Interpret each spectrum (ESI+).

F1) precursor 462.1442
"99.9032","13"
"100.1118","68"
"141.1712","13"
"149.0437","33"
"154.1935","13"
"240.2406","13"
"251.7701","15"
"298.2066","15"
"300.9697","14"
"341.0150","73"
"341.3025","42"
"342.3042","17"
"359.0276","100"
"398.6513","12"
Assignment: Reads as siloxane background ion. It comes off at 664 s.

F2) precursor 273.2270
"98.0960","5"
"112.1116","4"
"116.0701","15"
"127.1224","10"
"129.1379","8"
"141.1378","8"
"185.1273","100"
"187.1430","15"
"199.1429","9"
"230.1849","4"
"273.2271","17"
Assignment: C13H29N4O2+; most likely C13H28N4O2 as [M+H]+. No structure assigned. It comes off at 745 s.
Peak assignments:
  273.2271 precursor
  230.1849 C11H24N3O2+ loss of C2H5N
  199.1429 C10H19N2O2+ loss of C3H10N2
  187.1430 C9H19N2O2+ loss of C4H10N2
  185.1273 C9H17N2O2+ loss of C4H12N2
  141.1378 C8H17N2+
  129.1379 C7H17N2+
  127.1224 C7H15N2+
  116.0701 C5H10NO2+
  98.0960 C6H12N+

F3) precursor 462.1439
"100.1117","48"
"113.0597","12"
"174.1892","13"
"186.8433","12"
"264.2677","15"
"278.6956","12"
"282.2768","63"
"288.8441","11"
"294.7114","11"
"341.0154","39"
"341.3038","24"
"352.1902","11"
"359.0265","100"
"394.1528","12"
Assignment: Fragments with one fitting formula: 113.0597 C6H9O2+, 100.1117 C6H14N+. It comes off at 816 s.

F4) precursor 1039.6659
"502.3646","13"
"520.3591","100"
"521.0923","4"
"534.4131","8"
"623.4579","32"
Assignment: Best ion formula, uncertain: C52H101N2O14P2+. This scan alone may not settle the call. Some main peaks are unassigned, so the spectrum may be mixed. It comes off at 825 s.

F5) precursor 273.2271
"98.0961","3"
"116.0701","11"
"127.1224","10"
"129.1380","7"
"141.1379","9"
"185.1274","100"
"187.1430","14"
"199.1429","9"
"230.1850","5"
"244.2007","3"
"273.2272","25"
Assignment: C13H29N4O2+; most likely C13H28N4O2 as [M+H]+. No structure assigned. It comes off at 936 s.
Peak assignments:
  273.2272 precursor
  230.1850 C11H24N3O2+ loss of C2H5N
  199.1429 C10H19N2O2+ loss of C3H10N2
  187.1430 C9H19N2O2+ loss of C4H10N2
  185.1274 C9H17N2O2+ loss of C4H12N2
  141.1379 C8H17N2+
  129.1380 C7H17N2+
  127.1224 C7H15N2+
  116.0701 C5H10NO2+

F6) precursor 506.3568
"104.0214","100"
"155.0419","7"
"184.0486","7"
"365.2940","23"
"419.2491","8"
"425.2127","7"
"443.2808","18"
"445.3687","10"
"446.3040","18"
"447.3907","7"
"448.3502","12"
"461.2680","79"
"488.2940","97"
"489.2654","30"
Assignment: Best ion formula, uncertain: C26H53NO6P+. Some main peaks are unassigned, so the spectrum may be mixed. It comes off at 948 s.

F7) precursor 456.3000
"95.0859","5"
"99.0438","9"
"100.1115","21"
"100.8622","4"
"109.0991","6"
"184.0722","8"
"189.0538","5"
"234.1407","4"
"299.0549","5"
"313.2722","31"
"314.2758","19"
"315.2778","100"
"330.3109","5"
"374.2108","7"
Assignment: Fragments with one fitting formula: 100.1115 C6H14N+, 99.0438 C5H7O2+. It comes off at 997 s.

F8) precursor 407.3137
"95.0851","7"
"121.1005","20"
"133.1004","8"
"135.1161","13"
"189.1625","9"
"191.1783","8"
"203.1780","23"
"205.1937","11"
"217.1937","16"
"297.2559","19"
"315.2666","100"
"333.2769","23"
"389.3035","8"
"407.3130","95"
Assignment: C25H43O4+; most likely C25H42O4 as [M+H]+. No structure assigned. It comes off at 1314 s.
Peak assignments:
  407.3130 precursor
  389.3035 C25H41O3+ loss of H2O
  333.2769 C22H37O2+ loss of C3H6O2
  315.2666 C22H35O+ loss of C3H8O3
  297.2559 C22H33+
  217.1937 C16H25+
  205.1937 C15H25+
  203.1780 C15H23+
  191.1783 C14H23+
  189.1625 C14H21+
  135.1161 C10H15+
  133.1004 C10H13+
  121.1005 C9H13+
  95.0851 C7H11+

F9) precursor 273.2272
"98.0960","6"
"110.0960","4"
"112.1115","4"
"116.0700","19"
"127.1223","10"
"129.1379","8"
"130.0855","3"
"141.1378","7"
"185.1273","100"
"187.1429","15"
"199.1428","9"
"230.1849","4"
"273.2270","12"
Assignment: C13H29N4O2+; most likely C13H28N4O2 as [M+H]+. No structure assigned. It comes off at 1361 s.
Peak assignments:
  273.2270 precursor
  199.1428 C10H19N2O2+ loss of C3H10N2
  187.1429 C9H19N2O2+ loss of C4H10N2
  185.1273 C9H17N2O2+ loss of C4H12N2
  141.1378 C8H17N2+
  129.1379 C7H17N2+
  127.1223 C7H15N2+
  116.0700 C5H10NO2+
  112.1115 C7H14N+
  98.0960 C6H12N+

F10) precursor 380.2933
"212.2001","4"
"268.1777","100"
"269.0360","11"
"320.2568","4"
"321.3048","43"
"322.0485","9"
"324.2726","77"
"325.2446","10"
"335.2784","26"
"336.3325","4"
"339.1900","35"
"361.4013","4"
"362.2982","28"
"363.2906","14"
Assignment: Composition C26H38NO+; not identified further. This scan alone may not settle the call. Some main peaks are unassigned, so the spectrum may be mixed. It comes off at 1395 s.

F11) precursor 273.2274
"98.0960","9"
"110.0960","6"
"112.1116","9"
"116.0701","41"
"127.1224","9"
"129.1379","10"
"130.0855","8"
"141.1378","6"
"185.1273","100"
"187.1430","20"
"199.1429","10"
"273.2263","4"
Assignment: C13H29N4O2+; most likely C13H28N4O2 as [M+H]+. No structure assigned. It comes off at 1427 s.
Peak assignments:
  273.2263 precursor
  199.1429 C10H19N2O2+ loss of C3H10N2
  187.1430 C9H19N2O2+ loss of C4H10N2
  185.1273 C9H17N2O2+ loss of C4H12N2
  141.1378 C8H17N2+
  130.0855 C6H12NO2+
  129.1379 C7H17N2+
  127.1224 C7H15N2+
  116.0701 C5H10NO2+
  112.1116 C7H14N+
  110.0960 C7H12N+
  98.0960 C6H12N+

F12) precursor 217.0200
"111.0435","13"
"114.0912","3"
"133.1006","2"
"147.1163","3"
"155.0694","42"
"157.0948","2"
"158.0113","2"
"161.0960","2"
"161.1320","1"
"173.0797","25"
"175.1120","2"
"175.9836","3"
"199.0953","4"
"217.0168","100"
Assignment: Unassigned. It comes off at 1557 s.

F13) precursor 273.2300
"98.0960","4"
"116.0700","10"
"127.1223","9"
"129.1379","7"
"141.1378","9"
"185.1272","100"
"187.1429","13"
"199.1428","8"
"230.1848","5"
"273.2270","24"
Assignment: Fragments with one fitting formula: 141.1378 C8H17N2+, 129.1379 C7H17N2+, 127.1223 C7H15N2+. It comes off at 1624 s.

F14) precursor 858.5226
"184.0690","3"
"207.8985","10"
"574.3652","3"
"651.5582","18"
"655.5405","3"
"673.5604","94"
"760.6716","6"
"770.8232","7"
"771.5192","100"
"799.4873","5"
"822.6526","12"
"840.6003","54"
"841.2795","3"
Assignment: Composition C46H78NNaO10P+; not identified further. This scan alone may not settle the call. It comes off at 1635 s.

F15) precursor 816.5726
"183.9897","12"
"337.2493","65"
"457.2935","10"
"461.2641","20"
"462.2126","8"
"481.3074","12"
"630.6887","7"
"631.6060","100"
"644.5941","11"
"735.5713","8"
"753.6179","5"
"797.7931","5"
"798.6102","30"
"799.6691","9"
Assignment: Best ion formula, uncertain: C44H83NO10P+. This scan alone may not settle the call. It comes off at 1918 s.

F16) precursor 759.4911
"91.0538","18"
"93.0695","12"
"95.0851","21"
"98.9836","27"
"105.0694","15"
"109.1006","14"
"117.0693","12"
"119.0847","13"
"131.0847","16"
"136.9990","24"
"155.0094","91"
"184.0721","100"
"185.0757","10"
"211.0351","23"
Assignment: Fragments with one fitting formula: 131.0847 C10H11+, 119.0847 C9H11+, 117.0693 C9H9+, 109.1006 C8H13+, 105.0694 C8H9+, 95.0851 C7H11+, 93.0695 C7H9+, 91.0538 C7H7+. Possible markers: 91.0538 (benzyl or tropylium). Tentative formulas, best first: C44H72O8P+, score 0.40. It comes off at 2022 s.

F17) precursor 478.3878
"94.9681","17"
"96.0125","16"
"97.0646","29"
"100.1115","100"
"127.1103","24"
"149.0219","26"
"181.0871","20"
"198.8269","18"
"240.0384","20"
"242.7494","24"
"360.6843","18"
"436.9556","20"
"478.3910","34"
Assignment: Fragments with one fitting formula: 100.1115 C6H14N+, 97.0646 C6H9O+. Tentative formulas, best first: C29H52NO4+, score 0.18. It comes off at 2027 s.

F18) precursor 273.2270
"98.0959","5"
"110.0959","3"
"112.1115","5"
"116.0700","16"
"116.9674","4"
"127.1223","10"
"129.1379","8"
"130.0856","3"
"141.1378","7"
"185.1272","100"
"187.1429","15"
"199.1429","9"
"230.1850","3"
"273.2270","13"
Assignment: C13H29N4O2+; most likely C13H28N4O2 as [M+H]+. No structure assigned. It comes off at 2038 s.
Peak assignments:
  273.2270 precursor
  199.1429 C10H19N2O2+ loss of C3H10N2
  187.1429 C9H19N2O2+ loss of C4H10N2
  185.1272 C9H17N2O2+ loss of C4H12N2
  141.1378 C8H17N2+
  129.1379 C7H17N2+
  127.1223 C7H15N2+
  116.0700 C5H10NO2+
  112.1115 C7H14N+
  98.0959 C6H12N+

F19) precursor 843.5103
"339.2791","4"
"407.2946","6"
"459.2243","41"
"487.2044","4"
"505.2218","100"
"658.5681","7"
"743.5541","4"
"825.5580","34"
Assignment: Best ion formula, uncertain: C46H77NaO10P+. This scan alone may not settle the call. It comes off at 2071 s.

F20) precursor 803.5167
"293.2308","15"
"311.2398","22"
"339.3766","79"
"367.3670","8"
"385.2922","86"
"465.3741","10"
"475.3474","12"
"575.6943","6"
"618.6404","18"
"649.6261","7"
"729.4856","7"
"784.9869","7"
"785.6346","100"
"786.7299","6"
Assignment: Best ion formula, uncertain: C46H76O9P+. Some main peaks are unassigned, so the spectrum may be mixed. It comes off at 2104 s.

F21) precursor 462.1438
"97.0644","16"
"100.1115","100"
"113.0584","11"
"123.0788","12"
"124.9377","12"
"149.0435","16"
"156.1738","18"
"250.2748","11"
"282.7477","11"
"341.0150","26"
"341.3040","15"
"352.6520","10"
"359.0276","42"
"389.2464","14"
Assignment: Reads as siloxane background ion. It comes off at 2139 s.

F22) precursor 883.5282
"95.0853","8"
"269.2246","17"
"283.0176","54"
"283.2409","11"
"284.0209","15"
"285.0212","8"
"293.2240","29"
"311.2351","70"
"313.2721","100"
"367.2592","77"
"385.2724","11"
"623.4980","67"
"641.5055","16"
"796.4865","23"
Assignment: Probably PI 38:6, C47H79O13P, as [M+H]+. It comes off at 2156 s.
Peak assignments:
  796.4865 C43H73O11P+•
  385.2724 C25H37O3+
  367.2592 C18H40O5P+
  313.2721 C19H37O3+
  311.2351 C22H31O+
  293.2240 C22H29+
  283.2409 C21H31+
  269.2246 C20H29+
  95.0853 C7H11+

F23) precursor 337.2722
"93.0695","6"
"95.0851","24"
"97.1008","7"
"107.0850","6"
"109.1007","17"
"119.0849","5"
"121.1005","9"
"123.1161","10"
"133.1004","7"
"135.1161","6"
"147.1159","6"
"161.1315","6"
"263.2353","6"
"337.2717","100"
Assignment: Probably MG 18:2, C21H38O4, as [M+H-H2O]+. It comes off at 2158 s.
Peak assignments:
  337.2717 precursor
  263.2353 C18H31O+ loss of C3H6O2
  161.1315 C12H17+
  147.1159 C11H15+
  135.1161 C10H15+
  133.1004 C10H13+
  123.1161 C9H15+
  121.1005 C9H13+
  119.0849 C9H11+
  109.1007 C8H13+
  107.0850 C8H11+
  97.1008 C7H13+
  95.0851 C7H11+
  93.0695 C7H9+

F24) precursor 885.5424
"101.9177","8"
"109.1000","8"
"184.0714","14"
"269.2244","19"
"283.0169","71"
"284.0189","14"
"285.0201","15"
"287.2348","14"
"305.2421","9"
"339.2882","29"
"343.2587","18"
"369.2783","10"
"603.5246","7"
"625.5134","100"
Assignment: Best ion formula, uncertain: C47H82O13P+. It comes off at 2291 s.
Peak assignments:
  369.2783 C25H37O2+
  339.2882 C21H39O3+
  287.2348 C20H31O+
  269.2244 C20H29+
  184.0714 C9H12O4+•
  109.1000 C8H13+

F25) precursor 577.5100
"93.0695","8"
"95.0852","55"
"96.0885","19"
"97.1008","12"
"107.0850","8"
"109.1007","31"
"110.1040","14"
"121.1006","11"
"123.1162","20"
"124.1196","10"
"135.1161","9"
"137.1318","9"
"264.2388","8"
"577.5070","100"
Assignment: Fragments with one fitting formula: 137.1318 C10H17+, 135.1161 C10H15+, 123.1162 C9H15+, 121.1006 C9H13+, 109.1007 C8H13+, 107.0850 C8H11+, 97.1008 C7H13+, 95.0852 C7H11+, 93.0695 C7H9+. It comes off at 2295 s.

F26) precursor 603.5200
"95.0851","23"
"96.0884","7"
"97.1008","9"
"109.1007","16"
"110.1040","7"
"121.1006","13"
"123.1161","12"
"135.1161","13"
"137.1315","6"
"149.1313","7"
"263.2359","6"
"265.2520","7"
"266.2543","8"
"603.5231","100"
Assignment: Fragments with one fitting formula: 149.1313 C11H17+, 137.1315 C10H17+, 135.1161 C10H15+, 123.1161 C9H15+, 121.1006 C9H13+, 109.1007 C8H13+, 97.1008 C7H13+, 95.0851 C7H11+. It comes off at 2406 s.

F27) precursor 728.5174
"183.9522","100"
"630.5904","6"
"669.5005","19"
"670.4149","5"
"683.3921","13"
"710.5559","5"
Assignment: Tentative formulas, best first: C38H76NNaO8P+, score 0.12. It comes off at 2426 s.

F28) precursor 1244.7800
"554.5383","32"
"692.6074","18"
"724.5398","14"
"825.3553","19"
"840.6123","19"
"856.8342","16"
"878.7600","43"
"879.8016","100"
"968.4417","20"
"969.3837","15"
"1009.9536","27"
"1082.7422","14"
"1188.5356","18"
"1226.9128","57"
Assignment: Best ion formula, uncertain: C63H102N15O11+. It comes off at 2471 s.

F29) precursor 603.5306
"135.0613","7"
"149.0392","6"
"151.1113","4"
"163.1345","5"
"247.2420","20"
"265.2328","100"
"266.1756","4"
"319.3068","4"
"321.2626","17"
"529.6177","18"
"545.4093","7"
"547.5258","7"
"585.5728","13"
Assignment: Best ion formula, uncertain: C39H71O4+. It comes off at 2597 s.

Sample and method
Species: Mus musculus
Instrument: LTQ Orbitrap Velos
Sample metadata: time: 7 days; method: lipidomics LC-MS/MS positive mode, LTQ Orbitrap Velos; material: lung
Dataset: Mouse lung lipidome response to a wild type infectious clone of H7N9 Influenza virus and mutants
Keywords: omics, lipidomics, H7N9
